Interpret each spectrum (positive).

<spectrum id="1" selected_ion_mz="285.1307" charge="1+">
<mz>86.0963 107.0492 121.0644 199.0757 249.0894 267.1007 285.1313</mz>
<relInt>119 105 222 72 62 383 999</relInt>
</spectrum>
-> Likely calcium adduct ion: CaC12H25N2OS+. (p = 0.51). It comes off at 3.1 min.

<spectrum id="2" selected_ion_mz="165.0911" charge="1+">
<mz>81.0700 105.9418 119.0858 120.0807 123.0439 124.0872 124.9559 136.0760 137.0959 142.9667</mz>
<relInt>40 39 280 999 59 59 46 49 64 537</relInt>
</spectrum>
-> Precursor loses CH2O2 to 119.0858. Small ions: 137.0959 C9H13O+, 124.0872 C6H10N3+, 123.0439 C7H7O2+, 120.0807 C8H10N+, 119.0858 C9H11+. Possible markers: 120.0807 (phenylalanine immonium). It comes off at 2.8 min.

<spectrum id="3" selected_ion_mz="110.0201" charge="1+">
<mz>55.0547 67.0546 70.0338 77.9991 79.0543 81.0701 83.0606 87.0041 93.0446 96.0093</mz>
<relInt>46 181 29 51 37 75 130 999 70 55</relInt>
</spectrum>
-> Likely magnesium adduct ion: MgC2H4N3O+. This scan alone may not settle the call. (p = 0.90). It comes off at 3.1 min.

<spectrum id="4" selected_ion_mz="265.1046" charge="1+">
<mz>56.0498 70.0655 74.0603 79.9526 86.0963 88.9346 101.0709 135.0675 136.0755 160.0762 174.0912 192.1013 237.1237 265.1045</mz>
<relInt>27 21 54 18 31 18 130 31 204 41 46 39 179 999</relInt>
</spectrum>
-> Small ions: 136.0755 C8H10NO+, 101.0709 C4H9N2O+, 86.0963 C5H12N+, 74.0603 C3H8NO+, 56.0498 C3H6N+. Possible markers: 136.0755 (tyrosine immonium), 86.0963 (leucine or isoleucine immonium). It comes off at 2.7 min.

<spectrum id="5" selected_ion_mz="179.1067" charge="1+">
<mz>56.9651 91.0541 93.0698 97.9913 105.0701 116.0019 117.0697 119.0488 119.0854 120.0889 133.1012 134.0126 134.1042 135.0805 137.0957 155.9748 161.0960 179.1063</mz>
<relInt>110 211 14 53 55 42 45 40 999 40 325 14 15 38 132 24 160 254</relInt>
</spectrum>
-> C11H15O2+; most likely C11H14O2 as [M+H]+. No structure assigned. (p = 0.78). It comes off at 2.7 min.

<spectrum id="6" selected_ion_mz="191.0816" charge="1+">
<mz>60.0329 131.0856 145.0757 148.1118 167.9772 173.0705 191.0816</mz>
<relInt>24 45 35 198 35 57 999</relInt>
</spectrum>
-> Best ion formula, uncertain: C10H11N2O2+. It comes off at 2.9 min.

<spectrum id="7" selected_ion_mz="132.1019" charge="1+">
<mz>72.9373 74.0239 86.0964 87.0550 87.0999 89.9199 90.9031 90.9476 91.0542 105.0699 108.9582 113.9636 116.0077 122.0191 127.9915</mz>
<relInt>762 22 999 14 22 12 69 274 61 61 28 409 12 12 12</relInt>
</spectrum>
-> C6H14NO2+; most likely C6H13NO2 as [M+H]+. No structure assigned. Some main peaks are unassigned, so the spectrum may be mixed. It comes off at 2.8 min.

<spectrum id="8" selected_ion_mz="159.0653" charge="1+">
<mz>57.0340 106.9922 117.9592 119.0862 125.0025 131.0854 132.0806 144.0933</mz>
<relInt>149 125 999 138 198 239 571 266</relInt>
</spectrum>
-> Likely inorganic or metal-containing ion. This scan alone may not settle the call. (p = 0.78). It comes off at 3.0 min.

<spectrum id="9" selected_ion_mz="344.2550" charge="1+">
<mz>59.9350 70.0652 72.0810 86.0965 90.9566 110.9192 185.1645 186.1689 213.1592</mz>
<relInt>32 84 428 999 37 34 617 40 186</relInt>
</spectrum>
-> Tentatively Val-Leu-Ile, CCC(C)C(NC(=O)C(CC(C)C)NC(=O)C(N)C(C)C)C(=O)O or a related isomer (C17H33N3O4, [M+H]+). Likely class: Polypeptides. (p = 0.52). It comes off at 2.9 min.
Candidates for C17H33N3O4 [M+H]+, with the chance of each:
Val-Ile-Ile, CCC(C)C(NC(=O)C(NC(=O)C(N)C(C)C)C(C)CC)C(=O)O, p=0.06
Val-Ile-Leu, CCC(C)C(NC(=O)C(N)C(C)C)C(=O)NC(CC(C)C)C(=O)O, p=0.04
Val-Leu-Ile, CCC(C)C(NC(=O)C(CC(C)C)NC(=O)C(N)C(C)C)C(=O)O, p=0.03
not listed, p=0.87

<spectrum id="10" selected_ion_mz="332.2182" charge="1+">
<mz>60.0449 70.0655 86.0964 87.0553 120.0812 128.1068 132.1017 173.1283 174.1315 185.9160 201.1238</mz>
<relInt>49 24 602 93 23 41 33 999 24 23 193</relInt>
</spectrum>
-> Tentatively Ser-Ile-Leu, CCC(C)C(NC(=O)C(N)CO)C(=O)NC(CC(C)C)C(=O)O or a related isomer (C15H29N3O5, [M+H]+). Likely class: Carboxylic acids and derivatives. (p = 0.51). It comes off at 2.7 min.
Candidates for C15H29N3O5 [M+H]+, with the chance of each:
Ser-Ile-Ile, CCC(C)C(NC(=O)C(NC(=O)C(N)CO)C(C)CC)C(=O)O, p=0.16
Ser-Ile-Leu, CCC(C)C(NC(=O)C(N)CO)C(=O)NC(CC(C)C)C(=O)O, p=0.10
Ser-Leu-Leu, CC(C)CC(NC(=O)C(CC(C)C)NC(=O)C(N)CO)C(=O)O, p=0.04
Ser-Leu-Ile, CCC(C)C(NC(=O)C(CC(C)C)NC(=O)C(N)CO)C(=O)O, p=0.04
not listed, p=0.66

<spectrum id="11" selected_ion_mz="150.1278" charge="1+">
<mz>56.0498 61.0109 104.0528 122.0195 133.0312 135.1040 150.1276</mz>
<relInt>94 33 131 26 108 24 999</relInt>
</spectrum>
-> Best ion formula, uncertain: C10H16N+. It comes off at 3.2 min.

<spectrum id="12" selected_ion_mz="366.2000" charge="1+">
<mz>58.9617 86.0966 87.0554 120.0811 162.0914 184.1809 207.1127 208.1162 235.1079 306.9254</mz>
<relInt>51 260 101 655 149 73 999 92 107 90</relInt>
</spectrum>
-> C18H28N3O5+; most likely C18H27N3O5 as [M+H]+. No structure assigned. (p = 0.98). It comes off at 3.0 min.
Candidates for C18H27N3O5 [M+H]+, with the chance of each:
Ser-Phe-Leu, CC(C)CC(NC(=O)C(Cc1ccccc1)NC(=O)C(N)CO)C(=O)O, p=0.20
Ser-Phe-Ile, CCC(C)C(NC(=O)C(Cc1ccccc1)NC(=O)C(N)CO)C(=O)O, p=0.14
not listed, p=0.66

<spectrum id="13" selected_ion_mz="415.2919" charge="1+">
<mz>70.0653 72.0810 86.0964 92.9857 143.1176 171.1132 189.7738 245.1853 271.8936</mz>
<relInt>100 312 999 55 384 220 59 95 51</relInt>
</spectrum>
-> Tentatively CC(C)CC(NC(=O)C(CC(C)C)NC(=O)C(NC(=O)C(C)N)C(C)C)C(=O)O or a related isomer (C20H38N4O5, [M+H]+). Likely class: Polypeptides. (p = 0.51). It comes off at 3.1 min.

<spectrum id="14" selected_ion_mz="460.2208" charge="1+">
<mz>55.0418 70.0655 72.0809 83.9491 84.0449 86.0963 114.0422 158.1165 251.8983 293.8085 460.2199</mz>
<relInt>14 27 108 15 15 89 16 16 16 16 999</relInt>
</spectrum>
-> Tentatively Dicoumaroyl Spermidine, O=C(C=Cc1ccc(O)cc1)NCCCCNCCCNC(=O)C=Cc1ccc(O)cc1 or a related isomer (C25H31N3O4, [M+Na]+). Another ion of the same compound would help confirm this. (p = 0.60). It comes off at 3.0 min.

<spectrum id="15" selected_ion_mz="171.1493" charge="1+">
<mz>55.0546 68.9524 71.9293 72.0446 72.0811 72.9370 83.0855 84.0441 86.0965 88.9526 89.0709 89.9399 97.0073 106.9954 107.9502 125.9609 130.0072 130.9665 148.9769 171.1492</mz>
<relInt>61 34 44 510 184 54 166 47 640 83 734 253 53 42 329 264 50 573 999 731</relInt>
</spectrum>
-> Best ion formula, uncertain: C9H19N2O+. It comes off at 2.7 min.

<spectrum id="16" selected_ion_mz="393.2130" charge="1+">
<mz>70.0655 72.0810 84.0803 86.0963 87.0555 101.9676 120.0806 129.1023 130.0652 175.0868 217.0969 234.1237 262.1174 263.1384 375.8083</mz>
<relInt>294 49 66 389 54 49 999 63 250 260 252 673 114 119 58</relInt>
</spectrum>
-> Tentatively Asn-Phe-Leu, CC(C)CC(NC(=O)C(Cc1ccccc1)NC(=O)C(N)CC(N)=O)C(=O)O or a related isomer (C19H28N4O5, [M+H]+). Likely class: Polypeptides. (p = 0.52). It comes off at 3.0 min.
Candidates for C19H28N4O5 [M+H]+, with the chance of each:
Asn-Phe-Leu, CC(C)CC(NC(=O)C(Cc1ccccc1)NC(=O)C(N)CC(N)=O)C(=O)O, p=0.32
Asn-Phe-Ile, CCC(C)C(NC(=O)C(Cc1ccccc1)NC(=O)C(N)CC(N)=O)C(=O)O, p=0.09
not listed, p=0.59

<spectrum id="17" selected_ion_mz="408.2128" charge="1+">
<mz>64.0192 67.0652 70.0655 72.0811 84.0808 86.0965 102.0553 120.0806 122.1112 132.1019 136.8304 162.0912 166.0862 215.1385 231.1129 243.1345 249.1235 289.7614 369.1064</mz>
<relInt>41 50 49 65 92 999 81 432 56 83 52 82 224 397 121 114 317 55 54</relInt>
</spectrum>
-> Tentatively Glu-Ile-Phe, CCC(C)C(NC(=O)C(N)CCC(=O)O)C(=O)NC(Cc1ccccc1)C(=O)O or a related isomer (C20H29N3O6, [M+H]+). (p = 0.52). It comes off at 3.0 min.
Candidates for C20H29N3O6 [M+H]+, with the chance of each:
Glu-Phe-Ile, CCC(C)C(NC(=O)C(Cc1ccccc1)NC(=O)C(N)CCC(=O)O)C(=O)O, p=0.10
Glu-Ile-Phe, CCC(C)C(NC(=O)C(N)CCC(=O)O)C(=O)NC(Cc1ccccc1)C(=O)O, p=0.07
not listed, p=0.83

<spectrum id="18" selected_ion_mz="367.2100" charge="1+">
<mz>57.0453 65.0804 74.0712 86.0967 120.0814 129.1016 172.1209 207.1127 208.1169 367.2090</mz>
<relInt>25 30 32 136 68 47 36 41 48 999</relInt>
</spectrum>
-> Small ions: 120.0814 C8H10N+, 86.0967 C5H12N+, 74.0712 C2H8N3+, 57.0453 C2H5N2+. Possible markers: 120.0814 (phenylalanine immonium), 86.0967 (leucine or isoleucine immonium). It comes off at 2.9 min.

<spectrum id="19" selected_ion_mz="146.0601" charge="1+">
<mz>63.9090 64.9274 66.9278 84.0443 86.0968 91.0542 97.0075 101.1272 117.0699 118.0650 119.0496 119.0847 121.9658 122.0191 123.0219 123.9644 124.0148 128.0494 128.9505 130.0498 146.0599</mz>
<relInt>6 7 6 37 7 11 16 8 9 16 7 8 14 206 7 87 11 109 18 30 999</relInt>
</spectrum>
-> Composition C9H8NO+; not identified further. It comes off at 3.2 min.

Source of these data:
Organism: Rattus norvegicus
Instrument: Q Exactive
Setting: site NY
Material: cecum
Method: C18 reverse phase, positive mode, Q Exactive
Extract: 50% MeOH
Study: CMI - SEED - Cecum Metabolomics
